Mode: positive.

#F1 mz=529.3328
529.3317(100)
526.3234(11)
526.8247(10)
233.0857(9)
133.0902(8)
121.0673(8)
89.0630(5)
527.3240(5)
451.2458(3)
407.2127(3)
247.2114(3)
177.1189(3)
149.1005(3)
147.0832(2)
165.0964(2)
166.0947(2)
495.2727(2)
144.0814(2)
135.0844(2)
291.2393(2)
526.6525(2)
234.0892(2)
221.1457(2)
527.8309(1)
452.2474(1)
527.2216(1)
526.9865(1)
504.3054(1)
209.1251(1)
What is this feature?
Ion formula probably C26H51NaO7P+. This ion alone may not settle the call. Retention time: 7.1 min.

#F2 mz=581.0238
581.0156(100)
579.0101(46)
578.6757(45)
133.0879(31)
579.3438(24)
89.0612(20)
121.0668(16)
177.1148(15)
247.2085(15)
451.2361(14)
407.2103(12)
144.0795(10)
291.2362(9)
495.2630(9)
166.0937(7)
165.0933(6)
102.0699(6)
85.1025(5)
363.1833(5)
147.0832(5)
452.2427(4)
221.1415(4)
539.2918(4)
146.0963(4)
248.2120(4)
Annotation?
Fragments with one fitting formula: 89.0612 C4H9O2+, 85.1025 C6H13+. Possible markers: 89.0612 (polyethylene glycol unit). No formula scored well. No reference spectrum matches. Retention time: 6.9 min.

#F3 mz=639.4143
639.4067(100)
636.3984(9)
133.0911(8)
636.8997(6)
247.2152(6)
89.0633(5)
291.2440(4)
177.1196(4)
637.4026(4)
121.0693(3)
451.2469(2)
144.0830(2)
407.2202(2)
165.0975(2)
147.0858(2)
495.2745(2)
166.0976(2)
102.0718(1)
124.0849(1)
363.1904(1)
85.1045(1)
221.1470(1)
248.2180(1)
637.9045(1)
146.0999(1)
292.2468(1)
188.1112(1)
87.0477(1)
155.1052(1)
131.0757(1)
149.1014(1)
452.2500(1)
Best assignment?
Ion formula probably C33H60NaO10+. A better scan would help confirm this. Retention time: 7.0 min.

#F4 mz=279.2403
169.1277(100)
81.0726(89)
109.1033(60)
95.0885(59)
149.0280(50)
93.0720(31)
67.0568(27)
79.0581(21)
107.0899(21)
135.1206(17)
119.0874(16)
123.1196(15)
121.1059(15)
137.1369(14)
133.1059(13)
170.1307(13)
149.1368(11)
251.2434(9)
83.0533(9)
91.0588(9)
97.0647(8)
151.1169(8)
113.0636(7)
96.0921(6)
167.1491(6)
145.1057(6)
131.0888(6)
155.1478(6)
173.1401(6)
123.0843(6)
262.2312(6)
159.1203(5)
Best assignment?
No formula scored well. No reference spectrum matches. Retention time: 7.0 min.

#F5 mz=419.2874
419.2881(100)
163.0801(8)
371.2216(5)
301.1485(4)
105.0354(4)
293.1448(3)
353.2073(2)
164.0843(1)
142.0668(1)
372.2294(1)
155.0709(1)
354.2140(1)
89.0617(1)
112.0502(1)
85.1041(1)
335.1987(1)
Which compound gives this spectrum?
Fragments with one fitting formula: 142.0668 C10H8N+, 112.0502 C4H6N3O+, 89.0617 C4H9O2+. No formula scored well. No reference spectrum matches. Retention time: 7.2 min.

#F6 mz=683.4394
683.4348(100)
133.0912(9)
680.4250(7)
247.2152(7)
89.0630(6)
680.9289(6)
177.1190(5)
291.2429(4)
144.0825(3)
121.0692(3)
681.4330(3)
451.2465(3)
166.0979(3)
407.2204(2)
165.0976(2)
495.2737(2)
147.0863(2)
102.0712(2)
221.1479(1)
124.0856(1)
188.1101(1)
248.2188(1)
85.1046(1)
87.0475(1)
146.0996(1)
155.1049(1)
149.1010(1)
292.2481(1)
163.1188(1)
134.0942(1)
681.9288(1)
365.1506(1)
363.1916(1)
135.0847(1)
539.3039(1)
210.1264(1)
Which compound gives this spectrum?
Ion formula probably C35H64NaO11+. A better scan would help confirm this. Retention time: 7.0 min.

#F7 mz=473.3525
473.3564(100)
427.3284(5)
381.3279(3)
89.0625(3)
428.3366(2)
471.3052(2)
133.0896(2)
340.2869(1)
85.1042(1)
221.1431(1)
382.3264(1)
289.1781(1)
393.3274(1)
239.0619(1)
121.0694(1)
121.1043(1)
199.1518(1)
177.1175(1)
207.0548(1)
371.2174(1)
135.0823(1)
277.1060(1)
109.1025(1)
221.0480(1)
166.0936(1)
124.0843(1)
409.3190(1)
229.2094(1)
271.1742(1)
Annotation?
Ion formula probably C26H49O7+. A better scan would help confirm this. Retention time: 7.2 min.

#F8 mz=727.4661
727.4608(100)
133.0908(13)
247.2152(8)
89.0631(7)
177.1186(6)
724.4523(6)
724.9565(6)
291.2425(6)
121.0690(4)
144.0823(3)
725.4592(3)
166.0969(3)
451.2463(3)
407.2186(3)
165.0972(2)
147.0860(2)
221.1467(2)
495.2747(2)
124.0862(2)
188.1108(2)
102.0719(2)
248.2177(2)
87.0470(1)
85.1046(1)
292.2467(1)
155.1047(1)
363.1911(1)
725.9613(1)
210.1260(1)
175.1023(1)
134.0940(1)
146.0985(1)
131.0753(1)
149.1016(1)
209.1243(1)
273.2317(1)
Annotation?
Ion formula probably C37H68NaO12+. This ion alone may not settle the call. Retention time: 7.0 min.

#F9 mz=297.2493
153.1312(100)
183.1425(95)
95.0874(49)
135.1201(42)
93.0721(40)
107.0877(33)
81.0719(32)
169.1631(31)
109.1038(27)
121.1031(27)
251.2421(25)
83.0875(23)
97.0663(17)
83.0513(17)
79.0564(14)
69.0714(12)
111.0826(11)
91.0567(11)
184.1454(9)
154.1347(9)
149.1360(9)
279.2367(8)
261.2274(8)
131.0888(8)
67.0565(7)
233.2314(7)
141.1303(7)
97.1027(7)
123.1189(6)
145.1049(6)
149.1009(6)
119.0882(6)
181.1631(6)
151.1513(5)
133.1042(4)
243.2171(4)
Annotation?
Mass differences fit CH2O2 to 251.2421. Fragments with one fitting formula: 97.1027 C7H13+, 95.0874 C7H11+, 93.0721 C7H9+, 83.0875 C6H11+, 83.0513 C5H7O+, 81.0719 C6H9+, 79.0564 C6H7+, 69.0714 C5H9+. No formula scored well. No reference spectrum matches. Retention time: 7.1 min.

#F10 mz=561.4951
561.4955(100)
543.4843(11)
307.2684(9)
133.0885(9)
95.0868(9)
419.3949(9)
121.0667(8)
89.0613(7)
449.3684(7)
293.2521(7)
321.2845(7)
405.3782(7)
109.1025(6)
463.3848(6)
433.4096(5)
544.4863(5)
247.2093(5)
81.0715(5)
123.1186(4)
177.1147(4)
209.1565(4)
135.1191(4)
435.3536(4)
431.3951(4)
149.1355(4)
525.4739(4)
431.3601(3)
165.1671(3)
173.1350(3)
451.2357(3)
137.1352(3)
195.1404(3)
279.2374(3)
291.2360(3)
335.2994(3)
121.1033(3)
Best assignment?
Composition C36H65O4+; not identified further. A better scan would help confirm this. Retention time: 6.9 min.
Peaks: m/z 81.0715 C6H9+ | m/z 95.0868 C7H11+ | m/z 109.1025 C8H13+ | m/z 121.0667 C8H9O+ | m/z 121.1033 C9H13+ | m/z 123.1186 C9H15+ | m/z 135.1191 C10H15+ | m/z 137.1352 C10H17+ | m/z 173.1350 C13H17+ | m/z 195.1404 C12H19O2+ | m/z 209.1565 C13H21O2+ | m/z 247.2093 C17H27O+ | m/z 291.2360 C19H31O2+ | m/z 293.2521 C19H33O2+ | m/z 307.2684 C20H35O2+ | m/z 321.2845 C21H37O2+ | m/z 335.2994 C22H39O2+ | m/z 405.3782 C27H49O2+ loss of C9H16O2 | m/z 419.3949 C28H51O2+ loss of C8H14O2 | m/z 431.3601 C28H47O3+ loss of C8H18O | m/z 431.3951 C29H51O2+ loss of C7H14O2 | m/z 433.4096 C29H53O2+ loss of C7H12O2 | m/z 435.3536 C27H47O4+ loss of C9H18 | m/z 449.3684 C28H49O4+ loss of C8H16 | m/z 463.3848 C29H51O4+ loss of C7H14 | m/z 525.4739 C36H61O2+ loss of 2 H2O | m/z 543.4843 C36H63O3+ loss of H2O | m/z 561.4955 precursor

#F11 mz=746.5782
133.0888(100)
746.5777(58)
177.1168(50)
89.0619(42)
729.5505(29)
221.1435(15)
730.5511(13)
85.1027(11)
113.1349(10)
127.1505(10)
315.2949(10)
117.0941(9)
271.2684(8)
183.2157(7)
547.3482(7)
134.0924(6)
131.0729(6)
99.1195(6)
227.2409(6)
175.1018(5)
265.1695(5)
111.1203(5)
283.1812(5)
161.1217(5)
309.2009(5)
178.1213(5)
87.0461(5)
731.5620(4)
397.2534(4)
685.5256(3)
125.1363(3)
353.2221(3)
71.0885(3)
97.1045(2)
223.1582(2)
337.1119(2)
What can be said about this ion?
Mass differences fit NH3 to 729.5505. Fragments with one fitting formula: 127.1505 C9H19+, 113.1349 C8H17+, 89.0619 C4H9O2+, 85.1027 C6H13+. Possible markers: 89.0619 (polyethylene glycol unit). No formula scored well. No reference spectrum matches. Retention time: 7.3 min.

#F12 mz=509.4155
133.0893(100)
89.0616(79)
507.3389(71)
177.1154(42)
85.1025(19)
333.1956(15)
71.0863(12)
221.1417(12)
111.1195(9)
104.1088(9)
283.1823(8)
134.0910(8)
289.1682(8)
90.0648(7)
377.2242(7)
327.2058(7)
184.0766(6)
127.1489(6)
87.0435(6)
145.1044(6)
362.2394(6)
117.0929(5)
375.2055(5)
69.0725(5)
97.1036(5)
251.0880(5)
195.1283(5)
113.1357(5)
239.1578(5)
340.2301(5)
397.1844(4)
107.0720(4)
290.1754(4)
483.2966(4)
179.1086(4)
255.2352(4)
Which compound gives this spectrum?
Fragments with one fitting formula: 127.1489 C9H19+, 104.1088 C5H14NO+, 97.1036 C7H13+, 89.0616 C4H9O2+, 87.0435 C4H7O2+, 85.1025 C6H13+, 71.0863 C5H11+. Possible markers: 89.0616 (polyethylene glycol unit). No formula scored well. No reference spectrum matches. Retention time: 7.3 min.

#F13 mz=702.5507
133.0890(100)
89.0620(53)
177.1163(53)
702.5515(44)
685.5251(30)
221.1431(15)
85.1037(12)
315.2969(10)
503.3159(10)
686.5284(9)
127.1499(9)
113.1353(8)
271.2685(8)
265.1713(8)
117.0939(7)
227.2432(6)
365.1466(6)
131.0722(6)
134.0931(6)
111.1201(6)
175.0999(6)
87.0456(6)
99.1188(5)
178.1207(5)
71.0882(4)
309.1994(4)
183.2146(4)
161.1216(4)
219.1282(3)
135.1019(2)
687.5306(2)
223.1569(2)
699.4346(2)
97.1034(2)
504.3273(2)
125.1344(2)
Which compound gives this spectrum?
Mass differences fit NH3 to 685.5251. Fragments with one fitting formula: 127.1499 C9H19+, 99.1188 C7H15+, 89.0620 C4H9O2+, 87.0456 C4H7O2+. Possible markers: 89.0620 (polyethylene glycol unit). No formula scored well. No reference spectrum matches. Retention time: 7.3 min.

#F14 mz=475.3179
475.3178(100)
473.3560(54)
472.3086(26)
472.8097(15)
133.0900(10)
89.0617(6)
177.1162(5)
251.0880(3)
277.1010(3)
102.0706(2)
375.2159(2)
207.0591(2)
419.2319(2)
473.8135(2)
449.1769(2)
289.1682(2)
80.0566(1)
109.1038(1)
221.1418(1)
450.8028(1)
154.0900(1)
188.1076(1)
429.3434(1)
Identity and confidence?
Ion formula probably C27H43N2O5+. The call may need more than this one scan. Retention time: 7.2 min.

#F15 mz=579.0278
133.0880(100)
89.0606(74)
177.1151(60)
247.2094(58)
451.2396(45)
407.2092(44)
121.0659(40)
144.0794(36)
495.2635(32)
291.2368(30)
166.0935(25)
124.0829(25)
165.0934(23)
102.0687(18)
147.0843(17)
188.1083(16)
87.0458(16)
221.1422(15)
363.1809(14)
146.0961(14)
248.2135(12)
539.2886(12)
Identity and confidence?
Fragments with one fitting formula: 89.0606 C4H9O2+, 87.0458 C4H7O2+. Possible markers: 89.0606 (polyethylene glycol unit). No formula scored well. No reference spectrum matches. Retention time: 6.9 min.

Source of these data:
Organism or sample type: Homo sapiens
Mass spectrometer: maXis
Preparation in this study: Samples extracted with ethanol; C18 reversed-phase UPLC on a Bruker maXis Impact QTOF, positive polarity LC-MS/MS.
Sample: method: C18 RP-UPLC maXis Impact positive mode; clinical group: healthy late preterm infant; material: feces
